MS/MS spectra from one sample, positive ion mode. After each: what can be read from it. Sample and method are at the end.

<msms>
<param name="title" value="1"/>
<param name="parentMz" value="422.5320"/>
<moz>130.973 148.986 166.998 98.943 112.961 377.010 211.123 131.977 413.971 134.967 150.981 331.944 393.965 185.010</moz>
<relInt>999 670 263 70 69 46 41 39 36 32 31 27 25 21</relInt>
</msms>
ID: Likely inorganic or metal-containing ion. (p = 0.80). tR 186 s.

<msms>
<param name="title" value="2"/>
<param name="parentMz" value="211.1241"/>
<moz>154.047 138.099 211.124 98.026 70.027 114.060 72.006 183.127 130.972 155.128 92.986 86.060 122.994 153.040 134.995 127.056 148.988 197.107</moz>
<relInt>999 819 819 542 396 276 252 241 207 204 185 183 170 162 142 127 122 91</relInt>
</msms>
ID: Formula: undetermined. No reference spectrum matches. tR 219 s.

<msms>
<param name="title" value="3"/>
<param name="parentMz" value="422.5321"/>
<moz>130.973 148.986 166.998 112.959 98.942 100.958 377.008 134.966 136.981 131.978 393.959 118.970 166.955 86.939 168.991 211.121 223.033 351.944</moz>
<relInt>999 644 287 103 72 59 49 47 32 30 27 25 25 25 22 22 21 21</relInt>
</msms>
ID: Likely inorganic or metal-containing ion. (p = 0.80). tR 224 s.

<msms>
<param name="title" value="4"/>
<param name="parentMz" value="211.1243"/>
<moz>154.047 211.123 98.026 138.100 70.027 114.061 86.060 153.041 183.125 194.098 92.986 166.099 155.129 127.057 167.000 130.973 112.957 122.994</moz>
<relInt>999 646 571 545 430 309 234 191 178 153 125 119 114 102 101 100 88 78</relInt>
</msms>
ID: Losses from the precursor: NH3 to 194.098. Formula: undetermined. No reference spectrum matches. tR 261 s.

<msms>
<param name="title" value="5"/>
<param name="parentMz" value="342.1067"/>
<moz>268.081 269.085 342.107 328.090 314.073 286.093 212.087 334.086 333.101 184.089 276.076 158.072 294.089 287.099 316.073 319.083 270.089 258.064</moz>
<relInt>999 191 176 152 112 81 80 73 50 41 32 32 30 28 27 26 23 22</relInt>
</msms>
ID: Tentative formulas, best first: C10H21N3O8P+ (50% of fragment height). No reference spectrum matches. tR 266 s.

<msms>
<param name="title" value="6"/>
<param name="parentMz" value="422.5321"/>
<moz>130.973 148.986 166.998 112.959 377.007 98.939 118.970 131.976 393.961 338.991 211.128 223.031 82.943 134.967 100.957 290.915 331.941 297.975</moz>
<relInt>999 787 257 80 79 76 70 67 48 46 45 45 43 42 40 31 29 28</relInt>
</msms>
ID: Likely inorganic or metal-containing ion. (p = 0.80). tR 273 s.

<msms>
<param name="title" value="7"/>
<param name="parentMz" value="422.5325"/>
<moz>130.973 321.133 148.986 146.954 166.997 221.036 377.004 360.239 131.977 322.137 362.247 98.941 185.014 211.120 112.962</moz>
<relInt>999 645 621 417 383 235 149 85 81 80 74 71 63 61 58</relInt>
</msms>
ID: Likely inorganic or metal-containing ion. This scan alone may not settle the call. (p = 0.78). tR 311 s.

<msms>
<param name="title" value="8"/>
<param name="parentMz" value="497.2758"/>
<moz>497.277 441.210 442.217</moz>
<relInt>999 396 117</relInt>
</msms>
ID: Tentative composition C26H34N8NaO+. This scan alone may not settle the call. tR 341 s.

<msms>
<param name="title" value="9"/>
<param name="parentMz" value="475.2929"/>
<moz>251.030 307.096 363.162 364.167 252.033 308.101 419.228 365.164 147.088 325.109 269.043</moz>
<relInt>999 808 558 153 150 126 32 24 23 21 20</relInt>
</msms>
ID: Tentative composition C26H35N8O+. Another ion of the same compound would help confirm this. Much of the strong signal is not assigned to this ion. tR 342 s.

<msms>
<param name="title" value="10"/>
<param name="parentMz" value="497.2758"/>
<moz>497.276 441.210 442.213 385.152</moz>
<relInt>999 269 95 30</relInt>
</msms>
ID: Tentative composition C26H34N8NaO+. This scan alone may not settle the call. tR 342 s.

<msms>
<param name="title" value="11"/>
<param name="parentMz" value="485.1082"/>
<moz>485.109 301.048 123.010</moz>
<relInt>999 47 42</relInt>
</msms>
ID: Likely siloxane background ion. This scan alone may not settle the call. (p = 0.93). tR 345 s.

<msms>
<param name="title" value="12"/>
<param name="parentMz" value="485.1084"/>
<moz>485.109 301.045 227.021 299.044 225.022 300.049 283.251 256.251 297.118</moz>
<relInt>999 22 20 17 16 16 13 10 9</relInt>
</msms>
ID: Likely siloxane background ion. This scan alone may not settle the call. (p = 0.93). tR 347 s.

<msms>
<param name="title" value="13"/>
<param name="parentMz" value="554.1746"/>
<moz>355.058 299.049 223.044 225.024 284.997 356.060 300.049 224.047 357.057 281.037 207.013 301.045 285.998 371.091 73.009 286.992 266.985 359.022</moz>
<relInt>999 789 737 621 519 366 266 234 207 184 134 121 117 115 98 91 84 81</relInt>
<annotation>"C17H12ClN4O3+" "" "" "C10H10ClN2S+" "" "" "C19H10NOS+" "" "" "" "" "C17H14ClOS+" "" "" "" "C15H8ClO2S+" "" ""</annotation>
</msms>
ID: Tentative composition C26H29ClN7O3S+. Another ion of the same compound would help confirm this. (p = 0.62). tR 374 s.

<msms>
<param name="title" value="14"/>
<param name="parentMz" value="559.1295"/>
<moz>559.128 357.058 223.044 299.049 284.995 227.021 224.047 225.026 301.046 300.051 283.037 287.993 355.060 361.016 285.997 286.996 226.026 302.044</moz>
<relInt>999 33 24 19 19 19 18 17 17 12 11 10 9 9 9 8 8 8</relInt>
<annotation>"C26H25ClN6NaO3S+ (precursor)" "" "" "" "" "" "" "" "" "" "" "" "" "C15H10ClN4O3S+" "" "" "" ""</annotation>
</msms>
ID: Tentative composition C26H25ClN6NaO3S+. This scan alone may not settle the call. (p = 0.69). tR 374 s.
Possible structures for C26H25ClN6O3S [M+Na]+ (probability): N#CCCN(C1CCCC1)S(=O)(=O)c1ccc(Nc2ncc3c(n2)-c2ccc(Cl)cc2NC(=O)C3)cc1, p=0.08 | [C-]#[N+]CCN(C1CCCC1)S(=O)(=O)c1ccc(Nc2ncc3c(n2)-c2ccc(Cl)cc2NC(=O)C3)cc1, p=0.03 | other, p=0.89

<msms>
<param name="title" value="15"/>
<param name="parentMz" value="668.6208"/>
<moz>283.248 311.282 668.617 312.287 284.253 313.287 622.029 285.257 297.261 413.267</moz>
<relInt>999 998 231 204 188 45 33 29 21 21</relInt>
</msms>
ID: Tentative composition C41H82NO5+. The call may need more than this one scan. tR 405 s.

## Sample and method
MS platform: impact HD
Study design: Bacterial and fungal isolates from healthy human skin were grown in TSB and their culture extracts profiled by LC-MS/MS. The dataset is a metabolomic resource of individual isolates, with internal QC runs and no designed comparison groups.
Run type: pooled QC
Dataset: Human Skin Microbiome Isolates
MassIVE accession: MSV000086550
